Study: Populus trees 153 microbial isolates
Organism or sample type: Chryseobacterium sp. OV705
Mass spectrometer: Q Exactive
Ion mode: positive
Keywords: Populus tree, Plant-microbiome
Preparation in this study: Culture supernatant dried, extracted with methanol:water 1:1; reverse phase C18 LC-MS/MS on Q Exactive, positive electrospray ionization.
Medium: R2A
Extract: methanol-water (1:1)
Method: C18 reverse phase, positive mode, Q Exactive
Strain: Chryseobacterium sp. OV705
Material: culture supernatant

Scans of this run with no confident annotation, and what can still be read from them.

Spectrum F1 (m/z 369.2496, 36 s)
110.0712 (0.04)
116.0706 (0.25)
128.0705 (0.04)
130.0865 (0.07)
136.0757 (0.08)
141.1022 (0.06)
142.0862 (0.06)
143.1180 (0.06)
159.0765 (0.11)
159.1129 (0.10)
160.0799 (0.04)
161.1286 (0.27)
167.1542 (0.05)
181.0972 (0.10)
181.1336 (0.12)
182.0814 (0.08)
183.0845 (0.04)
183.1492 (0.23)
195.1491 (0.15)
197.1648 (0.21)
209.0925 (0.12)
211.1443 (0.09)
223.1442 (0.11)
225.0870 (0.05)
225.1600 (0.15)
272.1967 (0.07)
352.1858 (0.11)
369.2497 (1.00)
Ion C18H33N4O4+, likely [M+H]+ of C18H32N4O4; structure open.
Peak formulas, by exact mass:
369.2497 C18H33N4O4+ precursor
272.1967 C13H26N3O3+ (loss of C5H7NO)
225.1600 C12H21N2O2+ (loss of C6H12N2O2)
225.0870 C10H13N2O4+ (loss of C8H20N2)
223.1442 C12H19N2O2+ (loss of C6H14N2O2)
211.1443 C11H19N2O2+ (loss of C7H14N2O2)
209.0925 C10H13N2O3+ (loss of C8H20N2O)
197.1648 C11H21N2O+ (loss of C7H12N2O3)
195.1491 C11H19N2O+ (loss of C7H14N2O3)
183.1492 C10H19N2O+ (loss of C8H14N2O3)
182.0814 C9H12NO3+ (loss of C9H21N3O)
181.1336 C10H17N2O+ (loss of C8H16N2O3)
181.0972 C9H13N2O2+ (loss of C9H20N2O2)
167.1542 C10H19N2+
161.1286 C7H17N2O2+
159.1129 C7H15N2O2+
159.0765 C6H11N2O3+
143.1180 C7H15N2O+
142.0862 C7H12NO2+
141.1022 C7H13N2O+
136.0757 C8H10NO+
130.0865 C6H12NO2+
128.0705 C6H10NO2+
116.0706 C5H10NO2+
110.0712 C5H8N3+

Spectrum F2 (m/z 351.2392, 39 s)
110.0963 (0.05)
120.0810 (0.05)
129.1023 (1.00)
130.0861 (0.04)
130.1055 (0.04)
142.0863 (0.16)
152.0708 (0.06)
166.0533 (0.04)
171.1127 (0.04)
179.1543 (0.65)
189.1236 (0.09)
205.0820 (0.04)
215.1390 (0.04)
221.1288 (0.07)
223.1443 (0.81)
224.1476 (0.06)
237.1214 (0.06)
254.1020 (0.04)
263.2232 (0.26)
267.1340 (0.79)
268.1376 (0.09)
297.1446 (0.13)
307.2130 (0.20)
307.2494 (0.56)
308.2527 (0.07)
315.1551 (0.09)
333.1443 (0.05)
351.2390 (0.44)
Tentative composition C18H31N4O3+. Another ion of the same compound would help confirm this.
Peak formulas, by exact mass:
351.2390 C18H31N4O3+ precursor
307.2494 C17H31N4O+ (loss of CO2)
307.2130 C16H27N4O2+ (loss of C2H4O)
263.2232 C15H27N4+ (loss of C3H4O3)
223.1443 C12H19N2O2+ (loss of C6H12N2O)
221.1288 C12H17N2O2+ (loss of C6H14N2O)
215.1390 C10H19N2O3+ (loss of C8H12N2)
189.1236 C8H17N2O3+ (loss of C10H14N2)
179.1543 C11H19N2+ (loss of C7H12N2O3)
152.0708 C8H10NO2+ (loss of C10H21N3O)
142.0863 C7H12NO2+
129.1023 C6H13N2O+
120.0810 C8H10N+
110.0963 C7H12N+

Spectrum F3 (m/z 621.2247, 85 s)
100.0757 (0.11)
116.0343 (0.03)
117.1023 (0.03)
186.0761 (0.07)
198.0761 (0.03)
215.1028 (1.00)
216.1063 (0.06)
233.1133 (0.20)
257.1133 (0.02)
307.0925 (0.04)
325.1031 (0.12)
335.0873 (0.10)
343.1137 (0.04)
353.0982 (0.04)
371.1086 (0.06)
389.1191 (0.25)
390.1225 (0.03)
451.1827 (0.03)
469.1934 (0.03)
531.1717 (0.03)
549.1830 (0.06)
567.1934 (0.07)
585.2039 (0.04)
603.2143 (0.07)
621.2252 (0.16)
Tentative composition C24H37N4O15+.
Peak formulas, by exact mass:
621.2252 C24H37N4O15+ precursor
603.2143 C24H35N4O14+ (loss of H2O)
567.1934 C24H31N4O12+ (loss of 3 H2O)
389.1191 C15H21N2O10+
371.1086 C15H19N2O9+
335.0873 C15H15N2O7+
325.1031 C14H17N2O7+
233.1133 C9H17N2O5+
215.1028 C9H15N2O4+
186.0761 C8H12NO4+
100.0757 C5H10NO+

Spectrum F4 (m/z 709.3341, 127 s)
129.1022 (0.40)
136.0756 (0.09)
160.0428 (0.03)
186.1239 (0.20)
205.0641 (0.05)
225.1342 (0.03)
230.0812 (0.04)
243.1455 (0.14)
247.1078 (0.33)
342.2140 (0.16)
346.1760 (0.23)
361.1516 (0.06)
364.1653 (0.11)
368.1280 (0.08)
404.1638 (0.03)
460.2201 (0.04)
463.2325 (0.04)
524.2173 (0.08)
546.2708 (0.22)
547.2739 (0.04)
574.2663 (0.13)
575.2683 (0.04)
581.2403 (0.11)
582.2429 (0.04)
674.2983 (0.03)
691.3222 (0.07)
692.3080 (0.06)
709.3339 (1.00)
Neutral losses: NH3 to 692.3080, H2O to 691.3222. Fragments with one fitting formula: 136.0756 C8H10NO+, 129.1022 C6H13N2O+. Possible markers: 136.0756 (tyrosine immonium). No formula scored well. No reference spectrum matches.

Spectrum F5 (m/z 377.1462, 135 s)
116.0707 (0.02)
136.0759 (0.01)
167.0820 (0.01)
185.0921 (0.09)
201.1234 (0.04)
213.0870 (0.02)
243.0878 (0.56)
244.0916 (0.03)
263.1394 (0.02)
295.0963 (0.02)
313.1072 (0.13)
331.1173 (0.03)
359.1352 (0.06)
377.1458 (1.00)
[M+H]+ of C17H20N4O6, probably Riboflavin, Cc1cc2nc3c(=O)[nH]c(=O)nc-3n(CC(O)C(O)C(O)CO)c2cc1C. Likely class: Pteridines and derivatives.
Peak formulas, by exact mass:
377.1458 C17H21N4O6+ precursor
359.1352 C17H19N4O5+ (loss of H2O)
313.1072 C16H15N3O4+•
243.0878 C12H11N4O2+ from *n1c2nc(=O)[nH]c(=O)c-2nc2cc(C)c(C)cc21
213.0870 C9H13N2O4+ (loss of C8H8N2O2)
201.1234 C9H17N2O3+ (loss of C8H4N2O3)
185.0921 C8H13N2O3+ (loss of C9H8N2O3)
116.0707 C5H10NO2+
Possible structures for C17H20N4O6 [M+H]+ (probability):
Riboflavin, Cc1cc2nc3c(=O)[nH]c(=O)nc-3n(CC(O)C(O)C(O)CO)c2cc1C (85%)
not listed (15%)

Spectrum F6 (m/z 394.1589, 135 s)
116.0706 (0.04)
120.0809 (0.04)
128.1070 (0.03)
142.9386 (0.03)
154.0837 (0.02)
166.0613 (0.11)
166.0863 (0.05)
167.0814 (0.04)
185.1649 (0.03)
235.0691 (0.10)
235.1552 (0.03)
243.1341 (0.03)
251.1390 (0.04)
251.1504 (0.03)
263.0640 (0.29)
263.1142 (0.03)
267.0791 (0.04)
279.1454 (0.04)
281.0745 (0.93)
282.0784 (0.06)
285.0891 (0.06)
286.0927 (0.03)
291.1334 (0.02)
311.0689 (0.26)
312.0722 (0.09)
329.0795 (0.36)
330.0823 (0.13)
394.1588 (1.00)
Tentative composition C16H25N3NaO7+.
Peak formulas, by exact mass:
394.1588 C16H25N3NaO7+ precursor
281.0745 C10H14N2NaO6+ (loss of C6H11NO)
263.0640 C10H12N2NaO5+ (loss of C6H13NO2)
251.1390 C13H19N2O3+ (loss of C3H6NNaO4)
235.0691 C9H12N2NaO4+ (loss of C7H13NO3)
167.0814 C8H11N2O2+
166.0863 C9H12NO2+
166.0613 C7H8N3O2+
120.0809 C8H10N+
116.0706 C5H10NO2+

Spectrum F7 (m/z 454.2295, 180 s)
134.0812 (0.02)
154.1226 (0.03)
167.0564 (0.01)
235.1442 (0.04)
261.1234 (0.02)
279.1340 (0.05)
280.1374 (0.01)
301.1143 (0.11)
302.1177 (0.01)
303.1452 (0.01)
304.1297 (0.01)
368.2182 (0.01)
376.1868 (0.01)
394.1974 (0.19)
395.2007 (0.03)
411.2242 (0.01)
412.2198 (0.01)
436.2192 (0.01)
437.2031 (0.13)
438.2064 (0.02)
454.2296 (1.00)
Neutral losses: NH3 to 437.2031. Fragments with one fitting formula: 154.1226 C9H16NO+, 134.0812 C5H12NO3+. No formula scored well. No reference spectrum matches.

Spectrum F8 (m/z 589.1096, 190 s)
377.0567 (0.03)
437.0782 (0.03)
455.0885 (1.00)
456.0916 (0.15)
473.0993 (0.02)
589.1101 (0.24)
Candidate ion formulas, none certain: C29H21N2O12+, score 0.16; C27H26O13P+, score 0.12. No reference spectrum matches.

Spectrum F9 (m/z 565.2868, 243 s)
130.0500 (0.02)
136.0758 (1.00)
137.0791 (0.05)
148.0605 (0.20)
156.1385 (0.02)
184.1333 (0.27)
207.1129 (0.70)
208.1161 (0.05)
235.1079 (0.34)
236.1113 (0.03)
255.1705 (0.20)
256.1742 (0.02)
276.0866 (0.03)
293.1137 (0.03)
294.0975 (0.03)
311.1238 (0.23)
Fragments with one fitting formula: 136.0758 C8H10NO+. Possible markers: 136.0758 (tyrosine immonium). Candidate ion formulas, none certain: C27H41N4O9+, score 0.33. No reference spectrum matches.

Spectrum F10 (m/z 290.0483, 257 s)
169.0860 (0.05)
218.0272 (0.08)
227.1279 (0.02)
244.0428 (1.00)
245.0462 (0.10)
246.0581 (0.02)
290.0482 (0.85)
Ion C14H12NO4S+, likely [M+H]+ of C14H11NO4S; structure open.
Peak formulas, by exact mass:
290.0482 C14H12NO4S+ precursor
244.0428 C13H10NO2S+ (loss of CH2O2)
218.0272 C11H8NO2S+ (loss of C3H4O2)

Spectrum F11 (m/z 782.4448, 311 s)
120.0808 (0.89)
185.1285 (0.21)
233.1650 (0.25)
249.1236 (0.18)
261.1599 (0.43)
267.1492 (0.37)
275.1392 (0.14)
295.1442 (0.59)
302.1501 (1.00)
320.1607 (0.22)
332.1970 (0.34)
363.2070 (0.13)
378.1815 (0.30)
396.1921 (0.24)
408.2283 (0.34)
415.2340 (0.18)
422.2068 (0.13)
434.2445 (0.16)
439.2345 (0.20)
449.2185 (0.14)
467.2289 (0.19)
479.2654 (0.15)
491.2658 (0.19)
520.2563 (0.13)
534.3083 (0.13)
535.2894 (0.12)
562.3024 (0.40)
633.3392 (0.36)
Tentative composition C40H60N7O9+.
Peak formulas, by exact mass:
633.3392 C34H45N6O6+ (loss of C6H15NO3)
434.2445 C26H32N3O3+
422.2068 C24H28N3O4+
408.2283 C24H30N3O3+
378.1815 C22H24N3O3+
363.2070 C23H27N2O2+
332.1970 C18H26N3O3+
320.1607 C16H22N3O4+
302.1501 C16H20N3O3+
295.1442 C18H19N2O2+
275.1392 C15H19N2O3+
267.1492 C17H19N2O+
261.1599 C15H21N2O2+
249.1236 C13H17N2O3+
233.1650 C14H21N2O+
185.1285 C9H17N2O2+
120.0808 C8H10N+

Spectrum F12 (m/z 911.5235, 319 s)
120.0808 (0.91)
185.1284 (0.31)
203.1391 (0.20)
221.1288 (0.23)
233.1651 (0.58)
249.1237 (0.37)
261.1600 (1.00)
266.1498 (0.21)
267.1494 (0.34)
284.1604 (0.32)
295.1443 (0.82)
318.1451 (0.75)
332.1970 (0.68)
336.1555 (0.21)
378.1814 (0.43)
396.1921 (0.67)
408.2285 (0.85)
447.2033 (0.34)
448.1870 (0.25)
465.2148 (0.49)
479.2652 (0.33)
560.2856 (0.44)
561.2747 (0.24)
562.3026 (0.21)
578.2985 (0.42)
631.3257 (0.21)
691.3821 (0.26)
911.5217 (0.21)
Tentative composition C46H71N8O11+.
Peak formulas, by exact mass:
911.5217 C46H71N8O11+ precursor
408.2285 C24H30N3O3+
378.1814 C22H24N3O3+
336.1555 C16H22N3O5+
332.1970 C18H26N3O3+
318.1451 C16H20N3O4+
295.1443 C18H19N2O2+
284.1604 C13H22N3O4+
267.1494 C17H19N2O+
266.1498 C13H20N3O3+
261.1600 C15H21N2O2+
249.1237 C13H17N2O3+
233.1651 C14H21N2O+
221.1288 C12H17N2O2+
203.1391 C9H19N2O3+
185.1284 C9H17N2O2+
120.0808 C8H10N+
Possible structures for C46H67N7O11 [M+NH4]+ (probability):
Kahalalide A, CCC(C)C(=O)NC(Cc1ccccc1)C(=O)NC1C(=O)NC(CC(C)C)C(=O)NC(Cc2ccccc2)C(=O)NC(CC(C)C)C(=O)NC(C(C)O)C(=O)NC(CO)C(=O)OC1C (20%)
not listed (80%)

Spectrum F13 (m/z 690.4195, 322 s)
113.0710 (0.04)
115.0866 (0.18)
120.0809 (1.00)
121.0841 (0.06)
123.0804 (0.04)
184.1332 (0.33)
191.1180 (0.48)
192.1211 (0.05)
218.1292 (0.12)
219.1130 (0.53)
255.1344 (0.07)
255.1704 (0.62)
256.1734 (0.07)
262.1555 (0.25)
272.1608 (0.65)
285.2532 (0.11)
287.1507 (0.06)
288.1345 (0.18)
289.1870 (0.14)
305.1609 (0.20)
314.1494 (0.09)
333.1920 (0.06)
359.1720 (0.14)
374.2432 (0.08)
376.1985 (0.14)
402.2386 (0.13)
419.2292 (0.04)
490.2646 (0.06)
Fragments with one fitting formula: 120.0809 C8H10N+, 115.0866 C5H11N2O+. Possible markers: 120.0809 (phenylalanine immonium). No formula scored well. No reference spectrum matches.

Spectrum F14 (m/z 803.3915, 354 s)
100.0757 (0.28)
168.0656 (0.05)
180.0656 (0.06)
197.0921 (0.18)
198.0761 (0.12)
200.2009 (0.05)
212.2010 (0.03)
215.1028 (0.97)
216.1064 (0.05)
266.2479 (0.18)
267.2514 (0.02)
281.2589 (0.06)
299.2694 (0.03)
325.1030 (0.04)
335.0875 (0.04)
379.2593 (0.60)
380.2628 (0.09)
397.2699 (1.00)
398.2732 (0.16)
Fragments with one fitting formula: 168.0656 C8H10NO3+, 100.0757 C5H10NO+. No formula scored well. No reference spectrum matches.

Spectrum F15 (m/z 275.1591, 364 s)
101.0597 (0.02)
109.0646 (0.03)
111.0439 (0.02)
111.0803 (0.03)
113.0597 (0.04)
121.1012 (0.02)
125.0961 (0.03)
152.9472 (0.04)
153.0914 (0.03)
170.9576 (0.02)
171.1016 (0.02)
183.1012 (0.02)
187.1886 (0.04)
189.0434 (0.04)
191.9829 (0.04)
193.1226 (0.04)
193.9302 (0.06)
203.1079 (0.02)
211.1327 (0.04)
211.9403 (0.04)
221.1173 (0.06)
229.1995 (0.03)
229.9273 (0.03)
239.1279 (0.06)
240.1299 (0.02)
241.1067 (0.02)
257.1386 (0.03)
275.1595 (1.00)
Fragments with one fitting formula: 171.1016 C9H15O3+, 153.0914 C9H13O2+, 125.0961 C8H13O+, 121.1012 C9H13+, 113.0597 C6H9O2+, 111.0803 C7H11O+, 111.0439 C6H7O2+, 109.0646 C7H9O+, 101.0597 C5H9O2+. No formula scored well. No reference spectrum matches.

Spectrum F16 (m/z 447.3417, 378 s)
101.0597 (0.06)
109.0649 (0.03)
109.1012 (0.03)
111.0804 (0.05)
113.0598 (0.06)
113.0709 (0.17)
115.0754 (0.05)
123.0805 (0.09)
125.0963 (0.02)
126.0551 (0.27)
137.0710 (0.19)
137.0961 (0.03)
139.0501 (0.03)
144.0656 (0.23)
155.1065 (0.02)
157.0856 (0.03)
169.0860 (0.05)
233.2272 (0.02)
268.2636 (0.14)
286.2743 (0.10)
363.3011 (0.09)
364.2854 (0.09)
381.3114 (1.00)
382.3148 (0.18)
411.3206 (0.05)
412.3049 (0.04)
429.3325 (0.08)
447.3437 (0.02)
Ion C23H47N2O6+, likely [M+H]+ of C23H46N2O6; structure open.
Peak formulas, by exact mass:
447.3437 C23H47N2O6+ precursor
429.3325 C23H45N2O5+ (loss of H2O)
411.3206 C23H43N2O4+ (loss of 2 H2O)
381.3114 C22H41N2O3+ (loss of CH6O3)
364.2854 C22H38NO3+ (loss of CH9NO3)
363.3011 C22H39N2O2+ (loss of CH8O4)
286.2743 C17H36NO2+ (loss of C6H11NO4)
268.2636 C17H34NO+ (loss of C6H13NO5)
169.0860 C9H13O3+
144.0656 C6H10NO3+
137.0710 C7H9N2O+
126.0551 C6H8NO2+
123.0805 C8H11O+
113.0709 C5H9N2O+
113.0598 C6H9O2+
111.0804 C7H11O+
101.0597 C5H9O2+

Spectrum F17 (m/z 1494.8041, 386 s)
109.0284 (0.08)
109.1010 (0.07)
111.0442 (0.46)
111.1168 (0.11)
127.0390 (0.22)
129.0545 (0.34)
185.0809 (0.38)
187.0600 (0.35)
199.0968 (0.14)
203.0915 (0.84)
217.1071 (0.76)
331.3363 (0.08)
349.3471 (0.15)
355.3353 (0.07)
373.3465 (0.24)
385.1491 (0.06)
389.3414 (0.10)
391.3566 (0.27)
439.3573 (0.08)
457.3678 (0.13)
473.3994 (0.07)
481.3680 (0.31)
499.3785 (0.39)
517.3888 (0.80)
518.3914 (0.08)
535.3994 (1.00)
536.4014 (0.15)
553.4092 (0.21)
Fragments with one fitting formula: 129.0545 C6H9O3+, 127.0390 C6H7O3+, 111.1168 C8H15+, 111.0442 C6H7O2+, 109.1010 C8H13+, 109.0284 C6H5O2+. No formula scored well. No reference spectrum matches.

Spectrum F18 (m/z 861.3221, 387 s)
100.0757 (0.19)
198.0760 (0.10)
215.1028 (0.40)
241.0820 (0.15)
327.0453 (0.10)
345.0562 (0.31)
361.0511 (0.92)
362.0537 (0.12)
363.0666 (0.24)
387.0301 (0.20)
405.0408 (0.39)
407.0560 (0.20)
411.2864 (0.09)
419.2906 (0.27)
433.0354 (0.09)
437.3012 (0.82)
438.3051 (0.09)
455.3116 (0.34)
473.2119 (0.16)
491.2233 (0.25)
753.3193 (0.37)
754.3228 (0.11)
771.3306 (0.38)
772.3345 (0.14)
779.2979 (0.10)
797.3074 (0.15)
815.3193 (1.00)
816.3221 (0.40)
Neutral losses: CH2O2 to 815.3193, CH2O2 + H2O to 797.3074. Fragments with one fitting formula: 100.0757 C5H10NO+. No formula scored well. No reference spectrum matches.

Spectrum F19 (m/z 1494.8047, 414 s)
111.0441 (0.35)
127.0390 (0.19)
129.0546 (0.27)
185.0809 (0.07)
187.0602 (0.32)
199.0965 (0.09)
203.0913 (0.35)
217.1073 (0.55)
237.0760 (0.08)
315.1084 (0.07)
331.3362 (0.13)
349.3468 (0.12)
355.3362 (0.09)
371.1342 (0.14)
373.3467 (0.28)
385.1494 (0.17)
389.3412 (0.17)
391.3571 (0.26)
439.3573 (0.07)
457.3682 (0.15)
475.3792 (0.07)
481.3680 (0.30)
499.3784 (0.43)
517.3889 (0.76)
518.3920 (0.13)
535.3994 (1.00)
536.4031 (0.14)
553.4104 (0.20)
Fragments with one fitting formula: 129.0546 C6H9O3+, 127.0390 C6H7O3+, 111.0441 C6H7O2+. No formula scored well. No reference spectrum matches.
